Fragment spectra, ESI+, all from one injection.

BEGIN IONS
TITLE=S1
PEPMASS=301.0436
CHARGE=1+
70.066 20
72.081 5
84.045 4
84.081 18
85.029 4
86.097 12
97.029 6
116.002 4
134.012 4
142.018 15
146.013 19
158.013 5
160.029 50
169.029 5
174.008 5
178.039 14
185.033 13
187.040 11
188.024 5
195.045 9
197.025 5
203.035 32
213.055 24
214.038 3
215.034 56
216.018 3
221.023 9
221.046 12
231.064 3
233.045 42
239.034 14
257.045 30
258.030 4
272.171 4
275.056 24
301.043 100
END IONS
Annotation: Ion formula C9H14KN2O7+; adduct and structure open. Another ion of the same compound would help confirm this. RT 190 s.

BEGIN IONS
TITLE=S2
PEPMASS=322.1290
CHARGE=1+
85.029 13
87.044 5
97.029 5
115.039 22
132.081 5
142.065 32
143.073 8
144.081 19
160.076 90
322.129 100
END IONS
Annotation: C16H20NO6+; most likely C16H19NO6 as [M+H]+. No structure assigned. Confidence 0.85. RT 200 s.
Peak formulas, by exact mass: 85.029 C4H5O2+; 87.044 C4H7O2+; 97.029 C5H5O2+; 115.039 C5H7O3+; 132.081 C9H10N+; 142.065 C10H8N+; 144.081 C10H10N+; 160.076 C10H10NO+; 322.129 C16H20NO6+ precursor

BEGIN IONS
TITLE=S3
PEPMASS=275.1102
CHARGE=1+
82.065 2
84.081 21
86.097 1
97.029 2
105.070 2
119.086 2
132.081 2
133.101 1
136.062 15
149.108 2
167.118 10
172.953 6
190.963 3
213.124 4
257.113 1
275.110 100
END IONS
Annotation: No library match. Formula: undetermined. By mass alone: 167.118 C9H15N2O+, 149.108 C9H13N2+, 136.062 C5H6N5+, 133.101 C10H13+, 119.086 C9H11+, 105.070 C8H9+, 97.029 C5H5O2+, 84.081 C5H10N+, 82.065 C5H8N+. RT 198 s.

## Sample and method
Organism or sample type: Solanum lycopersicum
MS platform: Q Exactive
Preparation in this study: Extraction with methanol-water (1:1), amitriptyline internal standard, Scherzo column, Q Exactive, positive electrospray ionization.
Sample metadata: extract: methanol-water (1:1); material: Mesocarp; method: Scherzo column, positive ESI, Q Exactive
Dataset: Tomato Endophyte Positive Mode
